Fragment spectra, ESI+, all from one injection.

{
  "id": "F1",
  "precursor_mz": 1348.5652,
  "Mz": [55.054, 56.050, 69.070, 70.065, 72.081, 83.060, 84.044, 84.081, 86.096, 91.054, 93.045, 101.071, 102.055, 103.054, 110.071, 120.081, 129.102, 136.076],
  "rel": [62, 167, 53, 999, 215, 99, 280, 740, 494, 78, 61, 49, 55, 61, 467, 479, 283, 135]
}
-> Fragments with one fitting formula: 129.102 C6H13N2O+, 110.071 C5H8N3+, 86.096 C5H12N+, 84.081 C5H10N+, 70.065 C4H8N+. Possible markers: 110.071 (histidine immonium), 86.096 (leucine or isoleucine immonium), 84.081 (lysine or pipecolate immonium). Formula: undetermined. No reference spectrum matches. Observed at 296 s.

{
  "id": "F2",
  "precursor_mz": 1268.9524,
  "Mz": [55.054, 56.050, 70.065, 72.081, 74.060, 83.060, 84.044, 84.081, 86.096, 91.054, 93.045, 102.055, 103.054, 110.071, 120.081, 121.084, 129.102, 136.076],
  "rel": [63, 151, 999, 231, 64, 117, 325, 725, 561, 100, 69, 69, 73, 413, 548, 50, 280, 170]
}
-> Fragments with one fitting formula: 110.071 C5H8N3+, 86.096 C5H12N+, 84.081 C5H10N+, 84.044 C4H6NO+, 70.065 C4H8N+. Possible markers: 110.071 (histidine immonium), 86.096 (leucine or isoleucine immonium), 84.081 (lysine or pipecolate immonium). Formula: undetermined. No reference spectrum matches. Observed at 295 s.

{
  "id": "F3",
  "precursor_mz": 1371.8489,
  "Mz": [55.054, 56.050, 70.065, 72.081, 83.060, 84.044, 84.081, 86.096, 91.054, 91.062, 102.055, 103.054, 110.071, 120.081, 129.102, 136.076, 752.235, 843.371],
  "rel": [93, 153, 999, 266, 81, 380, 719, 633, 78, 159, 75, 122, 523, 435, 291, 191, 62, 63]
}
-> Fragments with one fitting formula: 110.071 C5H8N3+, 86.096 C5H12N+, 84.081 C5H10N+, 84.044 C4H6NO+, 70.065 C4H8N+. Possible markers: 110.071 (histidine immonium), 86.096 (leucine or isoleucine immonium), 84.081 (lysine or pipecolate immonium). Formula: undetermined. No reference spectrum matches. Observed at 295 s.

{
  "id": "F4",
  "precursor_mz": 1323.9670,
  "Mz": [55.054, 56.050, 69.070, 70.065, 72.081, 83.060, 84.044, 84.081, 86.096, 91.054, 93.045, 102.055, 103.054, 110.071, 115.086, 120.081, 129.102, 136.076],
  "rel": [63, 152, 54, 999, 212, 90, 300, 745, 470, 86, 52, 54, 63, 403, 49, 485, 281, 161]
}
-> Fragments with one fitting formula: 110.071 C5H8N3+, 86.096 C5H12N+, 84.081 C5H10N+, 84.044 C4H6NO+, 70.065 C4H8N+. Possible markers: 110.071 (histidine immonium), 86.096 (leucine or isoleucine immonium), 84.081 (lysine or pipecolate immonium). Formula: undetermined. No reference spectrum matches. Observed at 295 s.

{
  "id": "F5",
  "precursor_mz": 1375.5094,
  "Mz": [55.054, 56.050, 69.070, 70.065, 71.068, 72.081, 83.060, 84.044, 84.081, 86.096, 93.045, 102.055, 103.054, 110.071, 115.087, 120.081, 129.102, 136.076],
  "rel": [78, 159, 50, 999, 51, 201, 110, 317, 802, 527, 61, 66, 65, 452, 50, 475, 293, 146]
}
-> Fragments with one fitting formula: 110.071 C5H8N3+, 86.096 C5H12N+, 84.081 C5H10N+, 84.044 C4H6NO+, 70.065 C4H8N+. Possible markers: 110.071 (histidine immonium), 86.096 (leucine or isoleucine immonium), 84.081 (lysine or pipecolate immonium). Formula: undetermined. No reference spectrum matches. Observed at 296 s.

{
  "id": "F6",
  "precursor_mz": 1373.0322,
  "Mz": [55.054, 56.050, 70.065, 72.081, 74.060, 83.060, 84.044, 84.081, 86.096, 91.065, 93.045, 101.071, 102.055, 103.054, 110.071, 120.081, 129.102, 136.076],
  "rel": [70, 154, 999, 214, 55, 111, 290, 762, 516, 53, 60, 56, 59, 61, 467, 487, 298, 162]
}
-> Fragments with one fitting formula: 129.102 C6H13N2O+, 110.071 C5H8N3+, 86.096 C5H12N+, 84.081 C5H10N+, 70.065 C4H8N+. Possible markers: 110.071 (histidine immonium), 86.096 (leucine or isoleucine immonium), 84.081 (lysine or pipecolate immonium). Formula: undetermined. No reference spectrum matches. Observed at 296 s.

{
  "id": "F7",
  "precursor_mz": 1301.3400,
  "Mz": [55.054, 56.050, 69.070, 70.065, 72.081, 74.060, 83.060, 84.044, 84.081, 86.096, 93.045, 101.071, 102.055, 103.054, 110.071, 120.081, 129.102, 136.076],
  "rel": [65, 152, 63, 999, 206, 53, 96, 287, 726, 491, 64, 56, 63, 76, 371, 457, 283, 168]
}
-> Fragments with one fitting formula: 110.071 C5H8N3+, 86.096 C5H12N+, 84.081 C5H10N+, 84.044 C4H6NO+, 70.065 C4H8N+. Possible markers: 110.071 (histidine immonium), 86.096 (leucine or isoleucine immonium), 84.081 (lysine or pipecolate immonium). Formula: undetermined. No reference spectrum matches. Observed at 293 s.

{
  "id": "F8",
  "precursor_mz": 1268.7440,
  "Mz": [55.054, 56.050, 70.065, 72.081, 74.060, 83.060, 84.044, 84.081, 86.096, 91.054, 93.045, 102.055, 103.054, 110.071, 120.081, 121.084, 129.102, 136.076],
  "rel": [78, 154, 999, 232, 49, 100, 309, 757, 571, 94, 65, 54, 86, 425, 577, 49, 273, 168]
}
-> Fragments with one fitting formula: 110.071 C5H8N3+, 86.096 C5H12N+, 84.081 C5H10N+, 84.044 C4H6NO+, 70.065 C4H8N+. Possible markers: 110.071 (histidine immonium), 86.096 (leucine or isoleucine immonium), 84.081 (lysine or pipecolate immonium). Formula: undetermined. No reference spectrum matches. Observed at 294 s.

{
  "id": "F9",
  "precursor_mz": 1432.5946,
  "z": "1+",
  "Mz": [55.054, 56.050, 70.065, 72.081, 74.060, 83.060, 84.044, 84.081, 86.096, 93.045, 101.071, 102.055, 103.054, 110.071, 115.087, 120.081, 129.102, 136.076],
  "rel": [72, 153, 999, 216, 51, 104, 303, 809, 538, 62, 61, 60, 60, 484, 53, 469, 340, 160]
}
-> Fragments with one fitting formula: 129.102 C6H13N2O+, 110.071 C5H8N3+, 86.096 C5H12N+, 84.081 C5H10N+, 70.065 C4H8N+. Possible markers: 110.071 (histidine immonium), 86.096 (leucine or isoleucine immonium), 84.081 (lysine or pipecolate immonium). Formula: undetermined. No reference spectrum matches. Observed at 294 s.

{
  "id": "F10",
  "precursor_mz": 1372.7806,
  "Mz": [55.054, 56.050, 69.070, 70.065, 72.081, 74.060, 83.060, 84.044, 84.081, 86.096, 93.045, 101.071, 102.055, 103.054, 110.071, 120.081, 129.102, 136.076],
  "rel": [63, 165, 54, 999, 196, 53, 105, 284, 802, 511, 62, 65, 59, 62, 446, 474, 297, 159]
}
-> Fragments with one fitting formula: 129.102 C6H13N2O+, 110.071 C5H8N3+, 86.096 C5H12N+, 84.081 C5H10N+, 70.065 C4H8N+. Possible markers: 110.071 (histidine immonium), 86.096 (leucine or isoleucine immonium), 84.081 (lysine or pipecolate immonium). Formula: undetermined. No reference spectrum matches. Observed at 293 s.

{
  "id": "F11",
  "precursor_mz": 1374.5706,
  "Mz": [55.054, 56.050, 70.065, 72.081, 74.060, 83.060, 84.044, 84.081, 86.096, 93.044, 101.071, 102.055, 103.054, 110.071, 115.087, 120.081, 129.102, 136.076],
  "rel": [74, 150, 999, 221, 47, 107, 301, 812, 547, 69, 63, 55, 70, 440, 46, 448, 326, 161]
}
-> Fragments with one fitting formula: 129.102 C6H13N2O+, 110.071 C5H8N3+, 86.096 C5H12N+, 84.081 C5H10N+, 70.065 C4H8N+. Possible markers: 110.071 (histidine immonium), 86.096 (leucine or isoleucine immonium), 84.081 (lysine or pipecolate immonium). Formula: undetermined. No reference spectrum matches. Observed at 296 s.

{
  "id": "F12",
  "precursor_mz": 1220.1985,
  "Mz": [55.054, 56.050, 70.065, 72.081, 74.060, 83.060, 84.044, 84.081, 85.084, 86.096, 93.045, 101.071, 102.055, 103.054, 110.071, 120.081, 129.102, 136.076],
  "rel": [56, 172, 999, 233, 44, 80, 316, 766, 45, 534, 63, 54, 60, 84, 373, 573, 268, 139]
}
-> Fragments with one fitting formula: 110.071 C5H8N3+, 86.096 C5H12N+, 84.081 C5H10N+, 84.044 C4H6NO+, 70.065 C4H8N+. Possible markers: 110.071 (histidine immonium), 86.096 (leucine or isoleucine immonium), 84.081 (lysine or pipecolate immonium). Formula: undetermined. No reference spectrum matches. Observed at 295 s.

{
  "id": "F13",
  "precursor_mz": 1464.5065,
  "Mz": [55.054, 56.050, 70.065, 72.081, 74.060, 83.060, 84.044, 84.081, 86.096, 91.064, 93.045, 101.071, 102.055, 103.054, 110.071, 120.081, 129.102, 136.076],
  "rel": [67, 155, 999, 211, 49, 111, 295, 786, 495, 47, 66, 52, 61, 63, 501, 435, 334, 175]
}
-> Fragments with one fitting formula: 129.102 C6H13N2O+, 110.071 C5H8N3+, 86.096 C5H12N+, 84.081 C5H10N+, 70.065 C4H8N+. Possible markers: 110.071 (histidine immonium), 86.096 (leucine or isoleucine immonium), 84.081 (lysine or pipecolate immonium). Formula: undetermined. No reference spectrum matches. Observed at 293 s.

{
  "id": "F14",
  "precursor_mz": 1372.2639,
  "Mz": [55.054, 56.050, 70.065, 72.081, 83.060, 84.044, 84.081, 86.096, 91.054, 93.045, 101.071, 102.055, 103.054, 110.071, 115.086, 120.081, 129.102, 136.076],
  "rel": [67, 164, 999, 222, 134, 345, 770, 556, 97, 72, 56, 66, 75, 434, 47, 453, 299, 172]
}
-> Fragments with one fitting formula: 110.071 C5H8N3+, 86.096 C5H12N+, 84.081 C5H10N+, 84.044 C4H6NO+, 70.065 C4H8N+. Possible markers: 110.071 (histidine immonium), 86.096 (leucine or isoleucine immonium), 84.081 (lysine or pipecolate immonium). Formula: undetermined. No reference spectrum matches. Observed at 295 s.

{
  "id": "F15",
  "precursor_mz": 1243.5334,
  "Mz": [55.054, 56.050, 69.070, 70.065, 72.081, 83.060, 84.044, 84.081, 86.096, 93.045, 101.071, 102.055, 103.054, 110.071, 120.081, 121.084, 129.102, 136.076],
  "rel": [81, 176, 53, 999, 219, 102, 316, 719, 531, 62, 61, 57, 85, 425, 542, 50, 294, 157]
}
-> Fragments with one fitting formula: 110.071 C5H8N3+, 86.096 C5H12N+, 84.081 C5H10N+, 84.044 C4H6NO+, 70.065 C4H8N+. Possible markers: 110.071 (histidine immonium), 86.096 (leucine or isoleucine immonium), 84.081 (lysine or pipecolate immonium). Formula: undetermined. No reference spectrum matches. Observed at 292 s.

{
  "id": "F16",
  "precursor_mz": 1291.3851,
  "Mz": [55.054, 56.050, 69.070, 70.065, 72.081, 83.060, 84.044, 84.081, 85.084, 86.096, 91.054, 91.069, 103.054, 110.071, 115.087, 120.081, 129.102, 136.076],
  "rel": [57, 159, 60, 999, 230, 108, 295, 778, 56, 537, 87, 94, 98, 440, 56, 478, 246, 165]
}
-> Fragments with one fitting formula: 110.071 C5H8N3+, 86.096 C5H12N+, 84.081 C5H10N+, 84.044 C4H6NO+, 70.065 C4H8N+. Possible markers: 110.071 (histidine immonium), 86.096 (leucine or isoleucine immonium), 84.081 (lysine or pipecolate immonium). Formula: undetermined. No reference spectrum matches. Observed at 295 s.

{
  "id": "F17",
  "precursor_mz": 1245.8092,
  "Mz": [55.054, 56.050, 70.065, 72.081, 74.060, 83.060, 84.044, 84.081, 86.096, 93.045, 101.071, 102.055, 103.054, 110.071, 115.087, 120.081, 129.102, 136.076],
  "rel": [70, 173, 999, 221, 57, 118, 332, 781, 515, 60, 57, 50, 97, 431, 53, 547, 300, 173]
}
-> Fragments with one fitting formula: 110.071 C5H8N3+, 86.096 C5H12N+, 84.081 C5H10N+, 84.044 C4H6NO+, 70.065 C4H8N+. Possible markers: 110.071 (histidine immonium), 86.096 (leucine or isoleucine immonium), 84.081 (lysine or pipecolate immonium). Formula: undetermined. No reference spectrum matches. Observed at 293 s.

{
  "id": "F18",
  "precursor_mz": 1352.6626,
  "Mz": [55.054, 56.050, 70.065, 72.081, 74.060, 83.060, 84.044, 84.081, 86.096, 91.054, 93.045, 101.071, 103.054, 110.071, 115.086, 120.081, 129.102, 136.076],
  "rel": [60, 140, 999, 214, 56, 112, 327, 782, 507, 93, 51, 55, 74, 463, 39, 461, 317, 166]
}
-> Fragments with one fitting formula: 110.071 C5H8N3+, 86.096 C5H12N+, 84.081 C5H10N+, 84.044 C4H6NO+, 70.065 C4H8N+. Possible markers: 110.071 (histidine immonium), 86.096 (leucine or isoleucine immonium), 84.081 (lysine or pipecolate immonium). Formula: undetermined. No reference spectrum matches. Observed at 294 s.

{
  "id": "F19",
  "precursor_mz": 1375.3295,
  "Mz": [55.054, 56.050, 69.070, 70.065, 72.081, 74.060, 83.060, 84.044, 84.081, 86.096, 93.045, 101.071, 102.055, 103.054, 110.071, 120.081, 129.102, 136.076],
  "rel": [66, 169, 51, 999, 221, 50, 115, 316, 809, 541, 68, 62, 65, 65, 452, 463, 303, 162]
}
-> Fragments with one fitting formula: 110.071 C5H8N3+, 86.096 C5H12N+, 84.081 C5H10N+, 84.044 C4H6NO+, 70.065 C4H8N+. Possible markers: 110.071 (histidine immonium), 86.096 (leucine or isoleucine immonium), 84.081 (lysine or pipecolate immonium). Formula: undetermined. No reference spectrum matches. Observed at 292 s.

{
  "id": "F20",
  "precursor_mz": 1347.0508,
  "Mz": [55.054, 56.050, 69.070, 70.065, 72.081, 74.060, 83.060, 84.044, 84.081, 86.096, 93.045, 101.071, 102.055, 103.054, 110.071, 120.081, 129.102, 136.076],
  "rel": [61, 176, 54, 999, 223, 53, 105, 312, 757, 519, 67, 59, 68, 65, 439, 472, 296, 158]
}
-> Fragments with one fitting formula: 110.071 C5H8N3+, 86.096 C5H12N+, 84.081 C5H10N+, 84.044 C4H6NO+, 70.065 C4H8N+. Possible markers: 110.071 (histidine immonium), 86.096 (leucine or isoleucine immonium), 84.081 (lysine or pipecolate immonium). Formula: undetermined. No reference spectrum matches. Observed at 294 s.

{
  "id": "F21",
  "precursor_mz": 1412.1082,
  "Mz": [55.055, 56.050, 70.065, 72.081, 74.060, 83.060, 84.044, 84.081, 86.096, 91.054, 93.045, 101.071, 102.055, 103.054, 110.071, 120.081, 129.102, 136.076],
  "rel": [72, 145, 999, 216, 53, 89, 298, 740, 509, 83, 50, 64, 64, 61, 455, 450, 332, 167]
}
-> Fragments with one fitting formula: 129.102 C6H13N2O+, 110.071 C5H8N3+, 86.096 C5H12N+, 84.081 C5H10N+, 70.065 C4H8N+. Possible markers: 110.071 (histidine immonium), 86.096 (leucine or isoleucine immonium), 84.081 (lysine or pipecolate immonium). Formula: undetermined. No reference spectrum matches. Observed at 296 s.

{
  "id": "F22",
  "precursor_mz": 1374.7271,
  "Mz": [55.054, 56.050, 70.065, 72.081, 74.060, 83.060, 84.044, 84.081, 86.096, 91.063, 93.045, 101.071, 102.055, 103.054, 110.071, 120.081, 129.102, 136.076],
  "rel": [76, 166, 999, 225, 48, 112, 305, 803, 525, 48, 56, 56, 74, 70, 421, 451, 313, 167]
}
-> Fragments with one fitting formula: 129.102 C6H13N2O+, 110.071 C5H8N3+, 86.096 C5H12N+, 84.081 C5H10N+, 70.065 C4H8N+. Possible markers: 110.071 (histidine immonium), 86.096 (leucine or isoleucine immonium), 84.081 (lysine or pipecolate immonium). Formula: undetermined. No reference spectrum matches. Observed at 293 s.

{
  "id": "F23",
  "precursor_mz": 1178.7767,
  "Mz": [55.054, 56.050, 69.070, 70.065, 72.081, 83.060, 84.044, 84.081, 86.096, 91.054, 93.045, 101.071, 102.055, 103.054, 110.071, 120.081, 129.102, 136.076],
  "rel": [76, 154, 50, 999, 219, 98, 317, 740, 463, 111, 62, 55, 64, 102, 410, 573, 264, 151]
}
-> Fragments with one fitting formula: 110.071 C5H8N3+, 86.096 C5H12N+, 84.081 C5H10N+, 84.044 C4H6NO+, 70.065 C4H8N+. Possible markers: 110.071 (histidine immonium), 86.096 (leucine or isoleucine immonium), 84.081 (lysine or pipecolate immonium). Formula: undetermined. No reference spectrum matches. Observed at 294 s.

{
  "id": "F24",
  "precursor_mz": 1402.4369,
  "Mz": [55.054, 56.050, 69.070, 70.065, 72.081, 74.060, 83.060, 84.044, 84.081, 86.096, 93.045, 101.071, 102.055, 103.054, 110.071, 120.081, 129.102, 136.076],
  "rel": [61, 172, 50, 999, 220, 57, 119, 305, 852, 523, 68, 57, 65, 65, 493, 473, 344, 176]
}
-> Fragments with one fitting formula: 129.102 C6H13N2O+, 110.071 C5H8N3+, 86.096 C5H12N+, 84.081 C5H10N+, 70.065 C4H8N+. Possible markers: 110.071 (histidine immonium), 86.096 (leucine or isoleucine immonium), 84.081 (lysine or pipecolate immonium). Formula: undetermined. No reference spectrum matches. Observed at 292 s.

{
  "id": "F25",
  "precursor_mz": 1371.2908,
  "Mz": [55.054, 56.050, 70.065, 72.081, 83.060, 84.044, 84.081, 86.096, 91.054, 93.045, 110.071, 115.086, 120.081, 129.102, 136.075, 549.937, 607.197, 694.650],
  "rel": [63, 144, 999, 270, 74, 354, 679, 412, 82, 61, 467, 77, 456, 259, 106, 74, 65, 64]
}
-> Fragments with one fitting formula: 110.071 C5H8N3+, 86.096 C5H12N+, 84.081 C5H10N+, 84.044 C4H6NO+, 70.065 C4H8N+. Possible markers: 110.071 (histidine immonium), 86.096 (leucine or isoleucine immonium), 84.081 (lysine or pipecolate immonium). Formula: undetermined. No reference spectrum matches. Observed at 294 s.

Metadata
Sample origin: Mus musculus
Instrument: Q Exactive
Sample metadata: extract: 70% methanol; material: blood serum; genotype: wild type
Study: BAAT knockout mouse metabolome
MassIVE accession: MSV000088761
